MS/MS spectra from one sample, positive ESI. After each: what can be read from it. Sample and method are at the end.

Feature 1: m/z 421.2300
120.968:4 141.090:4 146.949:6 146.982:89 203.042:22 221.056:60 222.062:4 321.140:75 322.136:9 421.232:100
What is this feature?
Best ion formula, uncertain: C18H39NaO7P+. This spectrum alone may not be enough to confirm it. RT 11.5 min.

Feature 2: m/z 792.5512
146.981:18 184.073:100 185.077:16 597.492:7 621.486:6 721.477:12[C41H70O8P+] 780.551:19 781.554:8 789.619:7 792.557:10[precursor]
Annotation?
Best ion formula, uncertain: C45H79NO8P+. RT 11.1 min.

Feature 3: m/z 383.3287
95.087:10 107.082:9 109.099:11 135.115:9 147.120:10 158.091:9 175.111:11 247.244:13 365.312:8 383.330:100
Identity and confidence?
Best ion formula, uncertain: C27H43O+. RT 9.1 min.

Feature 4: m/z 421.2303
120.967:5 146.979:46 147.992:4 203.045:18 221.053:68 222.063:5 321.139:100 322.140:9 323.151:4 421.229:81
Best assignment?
Best ion formula, uncertain: C18H39NaO7P+. This spectrum alone may not be enough to confirm it. RT 11.0 min.

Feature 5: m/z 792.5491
146.980:12 184.072:100 185.075:9 597.483:5 721.482:9 733.473:5[C42H70O8P+] 780.545:13 781.561:7 788.618:4 792.538:7
Which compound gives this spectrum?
Best ion formula, uncertain: C45H79NO8P+. RT 11.0 min.

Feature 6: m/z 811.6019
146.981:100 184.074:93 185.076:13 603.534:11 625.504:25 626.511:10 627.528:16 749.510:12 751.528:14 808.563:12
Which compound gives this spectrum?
Best ion formula, uncertain: C46H85NO8P+. The selected precursor is its M+1 isotope peak. RT 11.9 min.

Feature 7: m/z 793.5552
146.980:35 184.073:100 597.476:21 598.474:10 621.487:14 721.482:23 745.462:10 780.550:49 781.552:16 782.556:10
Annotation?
Best ion formula, uncertain: C45H79NO8P+. RT 11.2 min.

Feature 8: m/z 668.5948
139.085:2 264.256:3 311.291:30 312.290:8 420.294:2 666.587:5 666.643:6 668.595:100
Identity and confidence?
Likely inorganic or metal-containing ion. A better scan would help confirm this. RT 10.7 min.

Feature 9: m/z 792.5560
146.956:7 146.980:18 184.073:100 185.073:11 597.480:14 623.494:6 721.479:11[C41H70O8P+] 745.478:6 780.554:17 781.558:11
Which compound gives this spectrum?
Best ion formula, uncertain: C45H79NO8P+. RT 11.1 min.

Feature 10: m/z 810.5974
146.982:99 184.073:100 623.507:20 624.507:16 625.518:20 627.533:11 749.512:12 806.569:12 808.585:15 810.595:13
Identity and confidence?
Likely the lipid PC 38:4 (C46H84NO8P, [M+H]+). RT 11.6 min.

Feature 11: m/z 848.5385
146.982:79[C2H5NaO4P+] 575.503:33[C37H67O4+] 597.488:60 598.482:24 721.477:48 722.482:21 723.484:11 780.547:100 781.555:49[C44H80NO8P+•] 782.556:19
Which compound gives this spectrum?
Best ion formula, uncertain: C45H80NNaO10P+. This ion alone may not settle the call. RT 10.4 min.

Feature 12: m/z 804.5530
146.982:100[C2H5NaO4P+] 184.074:39 599.505:17 621.485:59 622.490:24 623.496:35 745.482:32 746.482:16[C41H72NaO8P+•] 747.488:20[C41H73NaO8P+] 804.553:30[precursor]
Which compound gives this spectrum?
A weak lead: PC 36:4, C44H80NO8P, [M+Na]+. RT 11.5 min.

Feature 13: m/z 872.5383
146.982:87[C2H5NaO4P+] 184.075:54 599.504:26 621.486:62 622.488:26 745.475:44 746.472:19 804.554:100 805.560:48 806.561:15
What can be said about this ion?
Best ion formula, uncertain: C47H80NNaO10P+. This ion alone may not settle the call. RT 9.3 min.

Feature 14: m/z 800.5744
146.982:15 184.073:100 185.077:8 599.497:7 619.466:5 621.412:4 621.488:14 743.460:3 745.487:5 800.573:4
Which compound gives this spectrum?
A weak lead: PC 36:3;O, C44H82NO9P, [M+H]+. RT 9.2 min.

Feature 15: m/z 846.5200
146.981:100[C2H5NaO4P+] 184.072:98 185.075:15 573.482:17 595.462:44 596.477:32 719.457:44[C39H69NaO8P+] 720.468:29 778.531:77 779.539:44[C44H78NO8P+•]
What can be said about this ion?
Best ion formula, uncertain: C45H78NNaO10P+. This ion alone may not settle the call. RT 9.2 min.

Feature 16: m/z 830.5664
146.980:100[C2H5NaO4P+] 184.073:70 645.491:43 646.493:19 647.500:40 648.492:25 769.481:14 771.489:33[C43H73NaO8P+] 772.486:12[C42H72NNaO8P+] 830.557:23
What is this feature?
Likely the lipid PC 38:5 (C46H82NO8P, [M+Na]+). RT 10.7 min.

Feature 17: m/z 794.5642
146.983:16[C4H4O4P+] 184.073:100 185.073:5 595.465:4[C32H68O7P+] 621.487:9 622.487:5 719.464:6 745.481:7 778.532:9[C44H77NO8P+] 782.565:8
What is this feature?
C45H81NO8P+; most likely C45H80NO8P as [M+H]+. No structure assigned. Class: Glycerophospholipids. RT 9.3 min.

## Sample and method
Source given for the study: animalia
Instrument: maXis
Preparation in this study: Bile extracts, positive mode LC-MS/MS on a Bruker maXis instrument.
Method: positive mode LC-MS/MS, maXis
Material: bile
Data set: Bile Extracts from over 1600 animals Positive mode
Keywords: Bile Acids, Animals, Bile Salts
